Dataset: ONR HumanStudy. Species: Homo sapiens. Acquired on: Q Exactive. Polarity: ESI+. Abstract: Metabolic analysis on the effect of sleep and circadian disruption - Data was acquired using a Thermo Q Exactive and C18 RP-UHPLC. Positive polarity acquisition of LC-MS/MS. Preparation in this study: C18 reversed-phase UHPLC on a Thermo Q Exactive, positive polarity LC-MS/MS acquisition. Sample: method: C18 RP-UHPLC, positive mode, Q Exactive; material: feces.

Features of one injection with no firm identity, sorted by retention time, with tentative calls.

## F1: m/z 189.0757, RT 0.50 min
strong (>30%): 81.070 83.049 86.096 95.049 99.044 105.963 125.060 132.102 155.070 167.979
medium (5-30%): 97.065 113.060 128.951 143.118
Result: Mass differences fit CH2O2 + H2O to 125.060. Low-mass fragments fit 81.070 C6H9+.

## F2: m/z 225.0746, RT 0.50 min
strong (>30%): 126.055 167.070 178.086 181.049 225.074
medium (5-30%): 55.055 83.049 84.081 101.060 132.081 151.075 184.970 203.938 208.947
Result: Mass differences fit C2H2O3 to 151.075. Low-mass fragments fit 132.081 C9H10N+, 55.055 C4H7+.

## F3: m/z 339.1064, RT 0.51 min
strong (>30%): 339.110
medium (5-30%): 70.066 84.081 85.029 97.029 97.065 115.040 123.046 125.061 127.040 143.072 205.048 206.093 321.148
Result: Low-mass fragments fit 97.065 C6H9O+, 85.029 C4H5O2+, 84.081 C5H10N+, 70.066 C4H8N+. Commonly read as 84.081 (lysine or pipecolate immonium), 70.066 (proline immonium), though other structures fit.

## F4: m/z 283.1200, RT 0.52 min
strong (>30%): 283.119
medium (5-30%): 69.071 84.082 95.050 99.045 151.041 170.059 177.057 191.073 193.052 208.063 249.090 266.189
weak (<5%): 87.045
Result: Low-mass fragments fit 99.045 C5H7O2+, 95.050 C6H7O+, 87.045 C4H7O2+, 84.082 C5H10N+, 69.071 C5H9+. Commonly read as 84.082 (lysine or pipecolate immonium), though other structures fit.

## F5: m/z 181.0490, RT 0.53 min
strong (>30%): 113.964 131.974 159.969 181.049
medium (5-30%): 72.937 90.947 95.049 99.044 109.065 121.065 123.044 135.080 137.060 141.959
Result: Composition C9H9O4+; not identified further. This scan alone may not settle the call. Some main peaks are unassigned, so the spectrum may be mixed.

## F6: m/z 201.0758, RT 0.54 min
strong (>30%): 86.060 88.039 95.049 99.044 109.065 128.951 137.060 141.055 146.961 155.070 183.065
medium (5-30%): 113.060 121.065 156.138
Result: Composition C9H13O5+; not identified further. This scan alone may not settle the call.
Assigned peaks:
  95.049 = C6H7O+ (loss of C3H6O4)
  99.044 = C5H7O2+ (loss of C4H6O3)
  109.065 = C7H9O+ (loss of C2H4O4)
  113.060 = C6H9O2+ (loss of C3H4O3)
  121.065 = C8H9O+ (loss of CH4O4)
  137.060 = C8H9O2+ (loss of CH2O2 + H2O)
  141.055 = C7H9O3+ (loss of C2H4O2)
  155.070 = C8H11O3+ (loss of CH2O2)
  183.065 = C9H11O4+ (loss of H2O)

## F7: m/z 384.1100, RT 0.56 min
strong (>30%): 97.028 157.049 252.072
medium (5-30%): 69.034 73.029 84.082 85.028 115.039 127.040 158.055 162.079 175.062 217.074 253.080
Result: Formula candidates: C20H19ClN3O3+ (score 0.24, explains 100%). Low-mass fragments fit 115.039 C5H7O3+, 85.028 C4H5O2+, 84.082 C5H10N+, 73.029 C3H5O2+, 69.034 C4H5O+.

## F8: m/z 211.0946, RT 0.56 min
strong (>30%): 167.070 211.094
medium (5-30%): 87.044 123.044 125.060 126.055 137.060 149.059 151.039 153.054 187.919 193.086 193.930 205.931
Result: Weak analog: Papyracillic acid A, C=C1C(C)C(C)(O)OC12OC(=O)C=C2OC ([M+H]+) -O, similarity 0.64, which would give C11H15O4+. Formula candidates: C11H15O4+ (score 0.47, explains 68%). Low-mass fragments fit 87.044 C4H7O2+.

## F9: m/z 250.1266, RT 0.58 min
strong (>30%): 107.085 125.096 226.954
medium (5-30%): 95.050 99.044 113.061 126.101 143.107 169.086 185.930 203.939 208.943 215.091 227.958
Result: Ion formula probably C10H20NO6+. This ion alone may not settle the call.
Assigned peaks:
  95.050 = C6H7O+ (loss of C4H13NO5)
  99.044 = C5H7O2+ (loss of C5H13NO4)
  107.085 = C8H11+ (loss of C2H9NO6)
  113.061 = C6H9O2+ (loss of C4H11NO4)
  143.107 = C8H15O2+ (loss of C2H5NO4)
  169.086 = C9H13O3+ (loss of CH7NO3)
  215.091 = C10H15O5+ (loss of H2O + NH3)

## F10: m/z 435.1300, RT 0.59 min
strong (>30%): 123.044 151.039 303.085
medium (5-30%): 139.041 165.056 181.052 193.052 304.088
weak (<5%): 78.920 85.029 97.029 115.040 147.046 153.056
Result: Ion formula probably C21H23O10+. This ion alone may not settle the call.
Assigned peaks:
  85.029 = C4H5O2+
  123.044 = C7H7O2+
  151.039 = C8H7O3+
  303.085 = C16H15O6+ (loss of C5H8O4)

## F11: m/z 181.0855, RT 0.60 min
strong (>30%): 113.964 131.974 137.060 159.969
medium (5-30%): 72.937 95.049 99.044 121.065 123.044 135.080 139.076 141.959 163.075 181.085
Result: Ion formula probably C10H13O3+.

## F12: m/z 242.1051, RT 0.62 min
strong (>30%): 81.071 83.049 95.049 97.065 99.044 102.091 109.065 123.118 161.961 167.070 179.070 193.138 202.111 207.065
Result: Low-mass fragments fit 81.071 C6H9+.

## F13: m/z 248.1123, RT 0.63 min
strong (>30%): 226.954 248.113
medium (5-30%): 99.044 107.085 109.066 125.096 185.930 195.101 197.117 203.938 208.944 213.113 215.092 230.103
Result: Mass differences fit H2O to 230.103. Low-mass fragments fit 109.066 C7H9O+.

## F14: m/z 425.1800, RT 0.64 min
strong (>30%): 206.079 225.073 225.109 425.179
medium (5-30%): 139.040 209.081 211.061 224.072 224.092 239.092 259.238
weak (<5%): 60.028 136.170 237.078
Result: C19H30NaO9+; most likely C19H30O9 as [M+Na]+. No structure assigned. This ion alone may not settle the call.
Assigned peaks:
  139.040 = C7H7O3+
  209.081 = C11H13O4+
  211.061 = C10H11O5+
  225.073 = C9H14NaO5+
  225.109 = C10H18NaO4+
  237.078 = C12H13O5+ (loss of C7H17NaO4)
  239.092 = C12H15O5+ (loss of C7H15NaO4)
  425.179 = C19H30NaO9+ (precursor)

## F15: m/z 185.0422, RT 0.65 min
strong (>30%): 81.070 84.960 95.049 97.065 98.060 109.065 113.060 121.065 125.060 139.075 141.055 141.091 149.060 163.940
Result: Ion formula probably C6H10NaO5+. May be an in-source fragment. Some main peaks are unassigned, so the spectrum may be mixed.

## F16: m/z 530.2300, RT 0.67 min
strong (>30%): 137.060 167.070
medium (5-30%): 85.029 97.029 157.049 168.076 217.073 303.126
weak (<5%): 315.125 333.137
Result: Low-mass fragments fit 97.029 C5H5O2+, 85.029 C4H5O2+.

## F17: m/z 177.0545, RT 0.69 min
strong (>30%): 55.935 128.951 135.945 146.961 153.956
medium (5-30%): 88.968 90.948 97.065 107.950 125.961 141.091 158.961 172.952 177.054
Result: Ion formula probably C10H9O3+. This ion alone may not settle the call. Some main peaks are unassigned, so the spectrum may be mixed.

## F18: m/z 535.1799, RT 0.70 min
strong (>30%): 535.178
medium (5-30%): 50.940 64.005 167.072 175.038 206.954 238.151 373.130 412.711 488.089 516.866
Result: C24H32NaO12+; most likely C24H32O12 as [M+Na]+. No structure assigned. This scan alone may not settle the call.
Assigned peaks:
  167.072 = C9H11O3+
  175.038 = C10H7O3+
  373.130 = C20H21O7+ (loss of C4H11NaO5)
  535.178 = C24H32NaO12+ (precursor)

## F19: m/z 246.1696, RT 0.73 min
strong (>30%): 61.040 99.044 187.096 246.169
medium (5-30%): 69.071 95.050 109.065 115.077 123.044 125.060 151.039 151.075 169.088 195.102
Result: Ion formula probably C12H24NO4+. This scan alone may not settle the call.
Assigned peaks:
  69.071 = C5H9+ (loss of C7H15NO4)
  95.050 = C6H7O+ (loss of C6H17NO3)
  99.044 = C5H7O2+ (loss of C7H17NO2)
  109.065 = C7H9O+ (loss of C5H15NO3)
  123.044 = C7H7O2+ (loss of C5H17NO2)
  125.060 = C7H9O2+ (loss of C5H15NO2)
  151.075 = C9H11O2+ (loss of C3H13NO2)
  187.096 = C9H15O4+ (loss of C3H9N)
  246.169 = C12H24NO4+ (precursor)

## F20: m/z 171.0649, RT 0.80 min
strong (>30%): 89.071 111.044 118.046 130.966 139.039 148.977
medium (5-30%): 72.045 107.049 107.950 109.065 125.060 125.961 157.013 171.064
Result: C8H11O4+; most likely C8H10O4 as [M+H]+. No structure assigned.

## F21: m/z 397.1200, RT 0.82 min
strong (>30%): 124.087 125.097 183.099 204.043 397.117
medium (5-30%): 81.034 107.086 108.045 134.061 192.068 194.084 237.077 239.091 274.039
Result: Formula candidates: C18H19F2N2O6+ (score 0.13, explains 93%). Low-mass fragments fit 108.045 C6H6NO+, 107.086 C8H11+, 81.034 C5H5O+.

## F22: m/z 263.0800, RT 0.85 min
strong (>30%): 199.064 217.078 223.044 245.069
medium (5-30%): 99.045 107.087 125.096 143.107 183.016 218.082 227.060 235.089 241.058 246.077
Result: Mass differences fit H2O to 245.069, 2 H2O to 227.060, CH2O2 + H2O to 199.064. Low-mass fragments fit 107.087 C8H11+, 99.045 C5H7O2+.

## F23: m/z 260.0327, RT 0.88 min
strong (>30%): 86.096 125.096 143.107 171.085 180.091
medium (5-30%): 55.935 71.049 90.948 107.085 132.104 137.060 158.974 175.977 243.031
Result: Low-mass fragments fit 107.085 C8H11+.

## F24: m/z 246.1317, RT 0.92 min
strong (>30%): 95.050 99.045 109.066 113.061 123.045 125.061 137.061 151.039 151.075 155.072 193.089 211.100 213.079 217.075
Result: Ion formula probably C11H20NO5+. This scan alone may not settle the call.

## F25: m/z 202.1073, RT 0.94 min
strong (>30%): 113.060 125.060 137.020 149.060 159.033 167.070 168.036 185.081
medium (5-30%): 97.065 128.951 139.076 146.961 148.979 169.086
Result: C9H16NO4+; most likely C9H12O4 as [M+NH4]+. No structure assigned.

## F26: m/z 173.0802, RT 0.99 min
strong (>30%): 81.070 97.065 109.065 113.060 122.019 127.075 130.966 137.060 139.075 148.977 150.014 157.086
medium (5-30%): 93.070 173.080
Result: Mass differences fit 2 H2O to 137.060, CH2O2 to 127.075, C2H4O2 to 113.060, CH2O2 + H2O to 109.065. Low-mass fragments fit 93.070 C7H9+, 81.070 C6H9+.

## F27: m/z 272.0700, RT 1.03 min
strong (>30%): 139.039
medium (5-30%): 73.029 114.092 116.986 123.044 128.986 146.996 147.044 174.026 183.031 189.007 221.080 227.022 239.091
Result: Formula candidates: C10H14N3O4S+ (score 0.36, explains 64%). Low-mass fragments fit 73.029 C3H5O2+.

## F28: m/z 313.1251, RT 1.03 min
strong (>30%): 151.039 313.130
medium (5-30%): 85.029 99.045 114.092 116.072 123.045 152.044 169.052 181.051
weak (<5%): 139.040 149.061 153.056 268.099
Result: Low-mass fragments fit 123.045 C7H7O2+, 99.045 C5H7O2+, 85.029 C4H5O2+.

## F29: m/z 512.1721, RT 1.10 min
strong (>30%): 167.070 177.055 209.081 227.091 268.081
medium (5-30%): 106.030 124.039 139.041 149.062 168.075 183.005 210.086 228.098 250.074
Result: C23H30NO12+; most likely C23H29NO12 as [M+H]+. No structure assigned. This scan alone may not settle the call.
Assigned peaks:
  106.030 = C6H4NO+
  124.039 = C6H6NO2+
  167.070 = C9H11O3+
  177.055 = C10H9O3+
  209.081 = C11H13O4+
  227.091 = C11H15O5+
  268.081 = C12H14NO6+
